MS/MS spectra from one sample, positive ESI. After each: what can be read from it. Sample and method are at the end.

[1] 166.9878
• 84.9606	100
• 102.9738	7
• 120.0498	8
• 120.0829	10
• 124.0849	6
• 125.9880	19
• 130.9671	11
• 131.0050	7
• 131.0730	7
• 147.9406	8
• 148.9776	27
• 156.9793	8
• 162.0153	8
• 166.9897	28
Likely inorganic or metal-containing ion. (p = 0.80). RT = 93 s

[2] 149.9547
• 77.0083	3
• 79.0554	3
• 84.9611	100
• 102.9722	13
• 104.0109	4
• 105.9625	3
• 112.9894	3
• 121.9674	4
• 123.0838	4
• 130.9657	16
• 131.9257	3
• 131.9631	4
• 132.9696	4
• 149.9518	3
Likely inorganic or metal-containing ion. (p = 0.80). RT = 99 s

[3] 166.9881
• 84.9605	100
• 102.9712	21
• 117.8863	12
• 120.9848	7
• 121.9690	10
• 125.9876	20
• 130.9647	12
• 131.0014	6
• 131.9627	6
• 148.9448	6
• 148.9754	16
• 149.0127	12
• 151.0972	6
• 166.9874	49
Likely inorganic or metal-containing ion. (p = 0.80). RT = 105 s

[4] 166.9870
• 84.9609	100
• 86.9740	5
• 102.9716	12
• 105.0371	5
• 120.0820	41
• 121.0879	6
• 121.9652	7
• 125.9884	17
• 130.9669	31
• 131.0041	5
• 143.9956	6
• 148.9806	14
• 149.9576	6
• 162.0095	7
Likely inorganic or metal-containing ion. (p = 0.80). RT = 84 s

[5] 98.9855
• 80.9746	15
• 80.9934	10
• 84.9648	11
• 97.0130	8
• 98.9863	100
Likely inorganic or metal-containing ion. (p = 0.80). RT = 85 s

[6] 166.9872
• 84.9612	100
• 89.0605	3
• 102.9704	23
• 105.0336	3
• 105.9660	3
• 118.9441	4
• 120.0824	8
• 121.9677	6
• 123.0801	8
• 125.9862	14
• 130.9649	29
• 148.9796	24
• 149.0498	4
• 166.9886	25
Likely inorganic or metal-containing ion. (p = 0.80). RT = 101 s

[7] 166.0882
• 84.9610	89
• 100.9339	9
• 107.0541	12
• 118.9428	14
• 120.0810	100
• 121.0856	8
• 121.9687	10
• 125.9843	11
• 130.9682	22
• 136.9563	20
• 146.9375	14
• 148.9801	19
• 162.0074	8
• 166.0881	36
Likely formula C9H11NO2 ([M+H]+, ion C9H12NO2+). Some main peaks are unassigned, so the spectrum may be mixed. RT = 82 s

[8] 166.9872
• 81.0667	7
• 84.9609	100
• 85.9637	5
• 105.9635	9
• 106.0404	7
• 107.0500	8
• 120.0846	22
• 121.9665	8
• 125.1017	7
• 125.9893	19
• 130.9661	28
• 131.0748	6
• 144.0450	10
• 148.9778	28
Likely inorganic or metal-containing ion. (p = 0.80). RT = 91 s

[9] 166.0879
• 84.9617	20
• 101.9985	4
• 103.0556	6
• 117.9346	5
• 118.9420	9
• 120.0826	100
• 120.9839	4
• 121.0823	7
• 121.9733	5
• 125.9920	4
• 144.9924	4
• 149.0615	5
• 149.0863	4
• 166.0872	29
Losses from the precursor: CH2O2 to 120.0826. RT = 80 s

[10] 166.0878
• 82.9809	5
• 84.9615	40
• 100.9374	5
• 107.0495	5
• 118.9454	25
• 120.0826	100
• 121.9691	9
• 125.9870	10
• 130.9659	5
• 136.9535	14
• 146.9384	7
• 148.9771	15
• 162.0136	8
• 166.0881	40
Losses from the precursor: CH2O2 to 120.0826. RT = 81 s

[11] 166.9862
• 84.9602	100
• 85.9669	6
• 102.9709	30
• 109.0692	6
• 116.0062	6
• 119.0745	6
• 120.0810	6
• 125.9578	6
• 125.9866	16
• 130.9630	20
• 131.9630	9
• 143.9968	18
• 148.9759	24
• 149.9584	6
Likely inorganic or metal-containing ion. (p = 0.80). RT = 98 s

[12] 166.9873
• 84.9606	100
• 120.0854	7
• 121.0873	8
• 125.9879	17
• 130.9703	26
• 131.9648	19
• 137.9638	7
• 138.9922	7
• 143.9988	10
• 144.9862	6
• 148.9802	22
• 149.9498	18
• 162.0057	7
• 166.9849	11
Likely inorganic or metal-containing ion. (p = 0.80). RT = 100 s

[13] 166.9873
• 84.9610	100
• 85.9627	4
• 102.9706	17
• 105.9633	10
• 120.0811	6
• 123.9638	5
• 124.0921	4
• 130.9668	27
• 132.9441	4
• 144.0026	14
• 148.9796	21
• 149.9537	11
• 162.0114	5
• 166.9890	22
Likely inorganic or metal-containing ion. (p = 0.80). RT = 99 s

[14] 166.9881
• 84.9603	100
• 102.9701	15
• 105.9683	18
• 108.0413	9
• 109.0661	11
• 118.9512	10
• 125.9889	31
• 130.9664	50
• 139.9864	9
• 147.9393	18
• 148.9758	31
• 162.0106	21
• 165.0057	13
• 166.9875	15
Likely inorganic or metal-containing ion. (p = 0.80). RT = 97 s

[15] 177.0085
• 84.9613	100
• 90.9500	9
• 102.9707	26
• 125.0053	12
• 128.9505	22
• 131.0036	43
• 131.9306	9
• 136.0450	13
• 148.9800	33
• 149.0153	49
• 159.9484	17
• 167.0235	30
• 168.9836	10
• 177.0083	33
Probably not a sample metabolite as such: iron adduct ion, FeC4H11NO3+. (p = 0.80). RT = 89 s

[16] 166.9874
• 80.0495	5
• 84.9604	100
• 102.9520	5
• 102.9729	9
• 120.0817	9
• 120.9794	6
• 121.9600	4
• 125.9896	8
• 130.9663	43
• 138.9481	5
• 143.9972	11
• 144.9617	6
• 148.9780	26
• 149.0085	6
Likely inorganic or metal-containing ion. (p = 0.80). RT = 103 s

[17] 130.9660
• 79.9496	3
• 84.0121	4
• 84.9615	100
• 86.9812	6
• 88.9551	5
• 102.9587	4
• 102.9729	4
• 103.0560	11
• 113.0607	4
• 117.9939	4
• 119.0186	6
Losses from the precursor: CH2O2 to 84.9615. RT = 80 s

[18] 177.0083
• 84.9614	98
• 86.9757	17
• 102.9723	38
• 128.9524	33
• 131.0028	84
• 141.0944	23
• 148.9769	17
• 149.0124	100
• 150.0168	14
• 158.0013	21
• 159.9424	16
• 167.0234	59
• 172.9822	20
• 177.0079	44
Probably not a sample metabolite as such: iron adduct ion, FeC4H11NO3+. (p = 0.80). RT = 80 s

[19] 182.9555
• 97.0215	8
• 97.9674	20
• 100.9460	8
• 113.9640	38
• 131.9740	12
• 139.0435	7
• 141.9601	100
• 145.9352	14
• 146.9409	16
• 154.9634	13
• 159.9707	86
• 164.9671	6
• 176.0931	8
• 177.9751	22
Likely inorganic or metal-containing ion. (p = 0.80). RT = 105 s

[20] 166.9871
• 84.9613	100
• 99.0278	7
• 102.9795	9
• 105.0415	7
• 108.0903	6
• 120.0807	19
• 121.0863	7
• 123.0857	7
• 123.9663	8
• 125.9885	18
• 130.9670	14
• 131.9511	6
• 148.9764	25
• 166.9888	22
Likely inorganic or metal-containing ion. (p = 0.80). RT = 95 s

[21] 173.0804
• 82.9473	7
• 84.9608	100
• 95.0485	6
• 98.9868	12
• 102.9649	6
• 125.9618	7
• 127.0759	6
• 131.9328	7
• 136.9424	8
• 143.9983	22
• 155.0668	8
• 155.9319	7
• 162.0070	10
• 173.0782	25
Likely inorganic or metal-containing ion. A better scan would help confirm this. (p = 0.66). RT = 106 s

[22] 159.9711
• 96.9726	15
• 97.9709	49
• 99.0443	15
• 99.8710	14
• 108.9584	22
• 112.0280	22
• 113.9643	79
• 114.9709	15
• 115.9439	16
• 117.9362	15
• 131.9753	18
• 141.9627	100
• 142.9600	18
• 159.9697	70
Likely inorganic or metal-containing ion. (p = 0.80). RT = 97 s

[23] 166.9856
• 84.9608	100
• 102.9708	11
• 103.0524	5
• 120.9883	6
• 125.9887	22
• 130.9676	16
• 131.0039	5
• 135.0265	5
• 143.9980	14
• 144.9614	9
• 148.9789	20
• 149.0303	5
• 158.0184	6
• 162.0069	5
Likely inorganic or metal-containing ion. (p = 0.80). RT = 104 s

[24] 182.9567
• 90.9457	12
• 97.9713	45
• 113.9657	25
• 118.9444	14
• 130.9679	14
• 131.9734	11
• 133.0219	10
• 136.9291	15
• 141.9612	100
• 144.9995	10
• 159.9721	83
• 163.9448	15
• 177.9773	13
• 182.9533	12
Likely inorganic or metal-containing ion. (p = 0.80). RT = 100 s

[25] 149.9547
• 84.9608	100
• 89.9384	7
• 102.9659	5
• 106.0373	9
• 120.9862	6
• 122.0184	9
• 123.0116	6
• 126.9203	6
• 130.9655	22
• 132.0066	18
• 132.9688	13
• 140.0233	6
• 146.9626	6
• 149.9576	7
Likely inorganic or metal-containing ion. (p = 0.80). RT = 102 s

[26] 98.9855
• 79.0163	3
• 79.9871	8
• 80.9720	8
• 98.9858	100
Likely inorganic or metal-containing ion. A better scan would help confirm this. (p = 0.73). RT = 92 s

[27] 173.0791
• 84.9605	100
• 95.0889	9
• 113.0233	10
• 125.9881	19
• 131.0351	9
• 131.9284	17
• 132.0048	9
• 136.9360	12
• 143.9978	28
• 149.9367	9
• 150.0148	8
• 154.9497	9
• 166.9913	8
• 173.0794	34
Likely inorganic or metal-containing ion. A better scan would help confirm this. (p = 0.76). RT = 98 s

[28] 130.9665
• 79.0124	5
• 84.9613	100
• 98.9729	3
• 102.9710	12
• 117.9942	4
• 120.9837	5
Likely inorganic or metal-containing ion. (p = 0.80). RT = 105 s

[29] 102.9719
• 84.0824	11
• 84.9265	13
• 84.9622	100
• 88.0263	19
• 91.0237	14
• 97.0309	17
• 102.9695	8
Likely inorganic or metal-containing ion. A better scan would help confirm this. (p = 0.65). RT = 108 s

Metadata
Source: Mus musculus
Instrument: maXis 4G
Extract: methanol
Material: peripheral blood plasma
Setting: specific-pathogen-free
Dose: 10x dilution
Project: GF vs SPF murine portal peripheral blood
